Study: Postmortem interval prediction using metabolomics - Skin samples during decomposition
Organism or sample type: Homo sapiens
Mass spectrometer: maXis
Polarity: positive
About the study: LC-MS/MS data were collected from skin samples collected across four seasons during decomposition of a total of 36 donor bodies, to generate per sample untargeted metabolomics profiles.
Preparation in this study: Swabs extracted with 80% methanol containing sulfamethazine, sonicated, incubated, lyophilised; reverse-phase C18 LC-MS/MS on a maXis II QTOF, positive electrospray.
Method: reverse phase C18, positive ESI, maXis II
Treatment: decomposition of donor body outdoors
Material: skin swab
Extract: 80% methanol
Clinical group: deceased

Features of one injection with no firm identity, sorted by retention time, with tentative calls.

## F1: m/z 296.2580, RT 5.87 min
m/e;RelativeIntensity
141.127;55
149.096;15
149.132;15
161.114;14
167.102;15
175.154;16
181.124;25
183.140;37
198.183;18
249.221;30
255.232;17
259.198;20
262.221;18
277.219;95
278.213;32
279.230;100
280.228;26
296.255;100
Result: Formula candidates: C18H34NO2+, score 0.78. Assuming C18H34NO2+: fragment formulas: 280.228 C17H30NO2+, 279.230 C18H31O2+, 255.232 C16H31O2+, 249.221 C17H29O+, 183.140 C11H19O2+, 181.124 C11H17O2+, 149.132 C11H17+, 149.096 C10H13O+, 141.127 C9H17O+. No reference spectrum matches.

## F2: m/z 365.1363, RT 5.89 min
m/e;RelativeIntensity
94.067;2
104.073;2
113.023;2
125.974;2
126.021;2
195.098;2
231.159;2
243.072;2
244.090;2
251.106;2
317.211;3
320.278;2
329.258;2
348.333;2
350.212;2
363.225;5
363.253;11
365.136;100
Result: Ion formula C20H22NaO5+; adduct and structure open. Another ion of the same compound would help confirm this.

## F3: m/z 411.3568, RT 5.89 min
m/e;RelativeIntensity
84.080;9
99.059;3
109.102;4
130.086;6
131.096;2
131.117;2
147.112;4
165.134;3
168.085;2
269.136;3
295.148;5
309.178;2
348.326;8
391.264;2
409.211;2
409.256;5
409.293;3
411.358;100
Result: Ion formula probably C24H47N2O3+. This scan alone may not settle the call.

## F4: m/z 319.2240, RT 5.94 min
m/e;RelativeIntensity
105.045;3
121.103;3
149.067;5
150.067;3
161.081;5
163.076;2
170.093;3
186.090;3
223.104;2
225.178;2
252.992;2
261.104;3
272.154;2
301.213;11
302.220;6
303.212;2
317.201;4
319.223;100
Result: Ion formula C20H31O3+; adduct and structure open. This scan alone may not settle the call.

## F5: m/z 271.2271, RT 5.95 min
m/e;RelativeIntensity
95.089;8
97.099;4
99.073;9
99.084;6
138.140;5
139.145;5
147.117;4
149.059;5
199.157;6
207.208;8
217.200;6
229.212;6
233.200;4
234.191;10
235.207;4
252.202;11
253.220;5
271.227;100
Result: Ion formula probably C16H31O3+. This scan alone may not settle the call.

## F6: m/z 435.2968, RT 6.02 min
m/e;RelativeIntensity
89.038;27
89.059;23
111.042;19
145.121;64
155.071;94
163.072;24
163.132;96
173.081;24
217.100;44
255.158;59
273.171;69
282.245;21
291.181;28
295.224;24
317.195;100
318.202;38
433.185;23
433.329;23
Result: Tentatively Bis[2-(2-butoxyethoxy)ethyl] hexandioate, CCCCOCCOCCOC(=O)CCCCC(=O)OCCOCCOCCCC or a related isomer (C22H42O8, [M+H]+). This scan alone may not settle the call.
Structure candidates for C22H42O8 [M+H]+, most likely first: Bis[2-(2-butoxyethoxy)ethyl] hexandioate, CCCCOCCOCCOC(=O)CCCCC(=O)OCCOCCOCCCC: 0.25; CCCCOCCOCCOC(=O)CCCC(CCOCCOCCCC)C(=O)O: 0.04; bis[2-(2-butoxyethoxy)ethyl] 3-methylpentanedioate, CCCCOCCOCCOC(=O)CC(C)CC(=O)OCCOCCOCCCC: 0.03; bis[2-(2-butoxyethoxy)ethyl] 2,3-dimethylbutanedioate, CCCCOCCOCCOC(=O)C(C)C(C)C(=O)OCCOCCOCCCC: 0.03; bis[2-(2-butoxyethoxy)ethyl] 2-ethylbutanedioate, CCCCOCCOCCOC(=O)CC(CC)C(=O)OCCOCCOCCCC: 0.03; none of these: 0.62
Peak formulas, by exact mass: 89.038 C7H5+; 89.059 C4H9O2+; 145.121 C8H17O2+; 155.071 C8H11O3+; 163.132 C8H19O3+; 173.081 C8H13O4+; 273.171 C14H25O5+; 291.181 C14H27O6+; 317.195 C16H29O6+

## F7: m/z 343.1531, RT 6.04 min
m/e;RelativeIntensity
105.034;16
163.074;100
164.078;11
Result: [M+H]+ of C20H22O5; best candidate, uncertain: Di(propylene glycol) dibenzoate, CC(COCC(C)OC(=O)c1ccccc1)OC(=O)c1ccccc1. This scan alone may not settle the call.
Structure candidates for C20H22O5 [M+H]+, most likely first: Di(propylene glycol) dibenzoate, CC(COCC(C)OC(=O)c1ccccc1)OC(=O)c1ccccc1: 0.50; 2-(2-benzoyloxypropoxy)propyl benzoate, CC(COC(=O)c1ccccc1)OCC(C)OC(=O)c1ccccc1: 0.04; none of these: 0.46
Peak formulas, by exact mass: 105.034 C7H5O+; 163.074 C10H11O2+

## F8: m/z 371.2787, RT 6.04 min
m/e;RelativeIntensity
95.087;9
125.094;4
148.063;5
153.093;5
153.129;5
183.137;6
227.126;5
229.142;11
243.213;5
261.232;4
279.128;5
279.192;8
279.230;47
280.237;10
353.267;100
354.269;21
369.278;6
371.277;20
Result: Tentatively the lipid MG 18:2;O (C21H38O5, [M+H]+).
Peak formulas, by exact mass: 95.087 C7H11+; 153.093 C9H13O2+; 153.129 C10H17O+; 183.137 C11H19O2+; 227.126 C12H19O4+; 229.142 C12H21O4+; 243.213 C18H27+; 279.230 C18H31O2+ (C3H8O3 lost); 353.267 C21H37O4+ (H2O lost); 371.277 C21H39O5+ (precursor)

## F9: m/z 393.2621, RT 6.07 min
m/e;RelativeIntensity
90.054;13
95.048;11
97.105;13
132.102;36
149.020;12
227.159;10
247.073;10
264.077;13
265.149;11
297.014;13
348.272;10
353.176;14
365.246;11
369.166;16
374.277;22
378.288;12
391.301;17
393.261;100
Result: Ion formula C21H38NaO5+; adduct and structure open. Another ion of the same compound would help confirm this. Much of the strong signal is not assigned to this ion.

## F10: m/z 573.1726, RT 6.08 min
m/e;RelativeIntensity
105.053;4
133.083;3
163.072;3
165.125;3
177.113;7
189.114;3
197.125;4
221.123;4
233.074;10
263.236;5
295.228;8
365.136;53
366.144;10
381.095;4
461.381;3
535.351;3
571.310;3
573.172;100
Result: Ion C30H30NaO10+, likely [M+Na]+ of C30H30O10; structure open. This scan alone may not settle the call.
Structure candidates for C30H30O10 [M+Na]+, most likely first: O=C(OCCOCCOC(=O)c1ccccc1C(=O)OCCOCCOC(=O)c1ccccc1)c1ccccc1 (in silico): 0.13; none of these: 0.87
Peak formulas, by exact mass: 105.053 C4H9O3+; 163.072 C8H12NaO2+; 165.125 C9H18NaO+; 177.113 C8H17O4+; 189.114 C9H17O4+; 573.172 C30H30NaO10+ (precursor)

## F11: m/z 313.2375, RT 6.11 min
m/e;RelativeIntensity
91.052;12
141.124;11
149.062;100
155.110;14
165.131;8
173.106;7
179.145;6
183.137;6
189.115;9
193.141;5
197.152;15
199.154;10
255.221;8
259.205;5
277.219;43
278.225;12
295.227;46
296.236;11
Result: Ion formula probably C18H33O4+. Much of the strong signal is not assigned to this ion.

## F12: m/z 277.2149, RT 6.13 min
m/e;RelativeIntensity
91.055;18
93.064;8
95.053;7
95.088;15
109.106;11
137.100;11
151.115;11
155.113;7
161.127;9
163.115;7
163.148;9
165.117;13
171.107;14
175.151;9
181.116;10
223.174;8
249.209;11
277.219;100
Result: Ion formula probably C18H29O2+.

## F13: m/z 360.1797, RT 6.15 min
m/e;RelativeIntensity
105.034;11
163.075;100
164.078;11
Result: [M+NH4]+ of C20H22O5; best candidate, uncertain: Di(propylene glycol) dibenzoate, CC(COCC(C)OC(=O)c1ccccc1)OC(=O)c1ccccc1. Class: Benzene and substituted derivatives.
Structure candidates for C20H22O5 [M+NH4]+, most likely first: Di(propylene glycol) dibenzoate, CC(COCC(C)OC(=O)c1ccccc1)OC(=O)c1ccccc1: 0.63; 2-(2-benzoyloxypropoxy)propyl benzoate, CC(COC(=O)c1ccccc1)OCC(C)OC(=O)c1ccccc1: 0.14; 2-(1-benzoyloxypropan-2-yloxy)propyl benzoate, CC(COC(=O)c1ccccc1)OC(C)COC(=O)c1ccccc1: 0.06; 3-(3-benzoyloxypropoxy)propyl benzoate, O=C(OCCCOCCCOC(=O)c1ccccc1)c1ccccc1: 0.04; none of these: 0.13
Peak formulas, by exact mass: 105.034 C7H5O+; 163.075 C10H11O2+

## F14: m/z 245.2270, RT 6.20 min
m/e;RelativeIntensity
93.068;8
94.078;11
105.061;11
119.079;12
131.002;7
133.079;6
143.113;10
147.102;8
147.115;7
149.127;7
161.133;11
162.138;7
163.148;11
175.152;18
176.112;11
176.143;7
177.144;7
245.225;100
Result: Fragments with one fitting formula: 161.133 C12H17+. No formula scored well. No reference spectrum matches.

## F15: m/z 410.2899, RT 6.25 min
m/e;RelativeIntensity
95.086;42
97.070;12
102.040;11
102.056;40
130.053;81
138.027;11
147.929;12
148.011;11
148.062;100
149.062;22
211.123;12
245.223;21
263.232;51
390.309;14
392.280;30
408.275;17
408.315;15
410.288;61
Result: Ion C23H40NO5+, likely [M+H]+ of C23H39NO5; structure open.

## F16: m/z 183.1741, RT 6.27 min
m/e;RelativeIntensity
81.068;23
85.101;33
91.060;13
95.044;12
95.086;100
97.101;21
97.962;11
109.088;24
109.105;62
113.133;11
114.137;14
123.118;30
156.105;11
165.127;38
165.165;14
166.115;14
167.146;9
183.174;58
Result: Ion formula C12H23O+; adduct and structure open. This scan alone may not settle the call.

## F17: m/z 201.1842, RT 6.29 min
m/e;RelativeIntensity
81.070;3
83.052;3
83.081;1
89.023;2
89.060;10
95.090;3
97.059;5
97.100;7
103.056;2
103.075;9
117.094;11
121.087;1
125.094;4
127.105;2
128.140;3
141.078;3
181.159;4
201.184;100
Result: Ion C12H25O2+, likely [M+H]+ of C12H24O2; structure open.

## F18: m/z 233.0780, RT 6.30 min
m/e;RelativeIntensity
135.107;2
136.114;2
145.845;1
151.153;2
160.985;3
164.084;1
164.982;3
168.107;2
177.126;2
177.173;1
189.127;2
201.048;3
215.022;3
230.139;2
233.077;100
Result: Ion formula probably C11H14NaO4+. Another ion of the same compound would help confirm this.

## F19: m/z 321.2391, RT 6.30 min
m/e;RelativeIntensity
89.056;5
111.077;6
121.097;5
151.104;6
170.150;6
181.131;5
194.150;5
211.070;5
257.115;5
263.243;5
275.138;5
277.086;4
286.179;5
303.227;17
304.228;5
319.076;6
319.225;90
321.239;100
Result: Precursor loses H2O to 303.227. Formula candidates: C20H33O3+, score 0.20. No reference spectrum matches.

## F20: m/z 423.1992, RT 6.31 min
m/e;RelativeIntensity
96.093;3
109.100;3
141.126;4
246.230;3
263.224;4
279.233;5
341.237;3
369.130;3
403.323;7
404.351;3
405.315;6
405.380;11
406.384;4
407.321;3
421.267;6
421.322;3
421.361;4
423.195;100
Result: Ion formula probably C20H32NaO8+. Another ion of the same compound would help confirm this.

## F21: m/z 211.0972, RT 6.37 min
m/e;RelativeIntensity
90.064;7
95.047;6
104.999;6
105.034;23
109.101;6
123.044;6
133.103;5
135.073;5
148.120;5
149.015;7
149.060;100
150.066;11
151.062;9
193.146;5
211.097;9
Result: Likely 2-(2-Hydroxyethoxy)ethyl benzoate, O=C(OCCOCCO)c1ccccc1 (C11H14O4, [M+H]+). Class: Benzene and substituted derivatives. This scan alone may not settle the call.
Structure candidates for C11H14O4 [M+H]+, most likely first: 2-(2-Hydroxyethoxy)ethyl benzoate, O=C(OCCOCCO)c1ccccc1: 0.77; none of these: 0.23
Peak formulas, by exact mass: 105.034 C7H5O+ benzoyl; 109.101 C8H13+; 123.044 C7H7O2+ (C4H8O2 lost); 149.060 C9H9O2+ (C2H6O2 lost); 211.097 C11H15O4+ (precursor)

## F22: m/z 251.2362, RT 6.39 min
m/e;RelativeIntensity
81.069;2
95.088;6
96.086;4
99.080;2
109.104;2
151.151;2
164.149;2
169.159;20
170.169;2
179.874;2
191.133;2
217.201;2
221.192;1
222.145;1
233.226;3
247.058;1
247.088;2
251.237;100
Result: Ion formula probably C17H31O+.
Structure candidates for C17H30O [M+H]+, most likely first: CC1CCCC(C2CC3CC2C(C)C3(C)C)C1O: 0.09; CCC(O)C1C2CCC3C2C(C)(C)CCCC31C: 0.09; C=CCCCC1OC1(C)CCC1C(C)CC1(C)C: 0.07; none of these: 0.75
Peak formulas, by exact mass: 81.069 C6H9+; 99.080 C6H11O+; 169.159 C11H21O+ (C6H10 lost); 221.192 C15H25O+ (C2H6 lost); 233.226 C17H29+ (H2O lost); 251.237 C17H31O+ (precursor)

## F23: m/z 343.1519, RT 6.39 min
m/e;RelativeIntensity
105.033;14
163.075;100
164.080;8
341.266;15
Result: [M+H]+ of C20H22O5; best candidate, uncertain: Di(propylene glycol) dibenzoate, CC(COCC(C)OC(=O)c1ccccc1)OC(=O)c1ccccc1. This scan alone may not settle the call.
Structure candidates for C20H22O5 [M+H]+, most likely first: Di(propylene glycol) dibenzoate, CC(COCC(C)OC(=O)c1ccccc1)OC(=O)c1ccccc1: 0.59; 2-(2-benzoyloxypropoxy)propyl benzoate, CC(COC(=O)c1ccccc1)OCC(C)OC(=O)c1ccccc1: 0.08; 3-(3-benzoyloxypropoxy)propyl benzoate, O=C(OCCCOCCCOC(=O)c1ccccc1)c1ccccc1: 0.06; none of these: 0.27
Peak formulas, by exact mass: 105.033 C7H5O+; 163.075 C10H11O2+

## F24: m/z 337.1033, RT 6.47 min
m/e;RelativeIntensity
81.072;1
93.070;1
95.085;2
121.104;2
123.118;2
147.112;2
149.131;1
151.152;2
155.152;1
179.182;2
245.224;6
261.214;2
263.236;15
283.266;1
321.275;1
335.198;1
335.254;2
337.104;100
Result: Ion formula C18H18NaO5+; adduct and structure open. Another ion of the same compound would help confirm this.

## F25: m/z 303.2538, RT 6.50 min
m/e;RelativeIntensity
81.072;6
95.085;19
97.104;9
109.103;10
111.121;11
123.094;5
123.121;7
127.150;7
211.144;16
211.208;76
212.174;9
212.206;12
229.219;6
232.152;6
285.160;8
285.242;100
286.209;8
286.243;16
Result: Ion formula C17H35O4+; adduct and structure open. This scan alone may not settle the call.
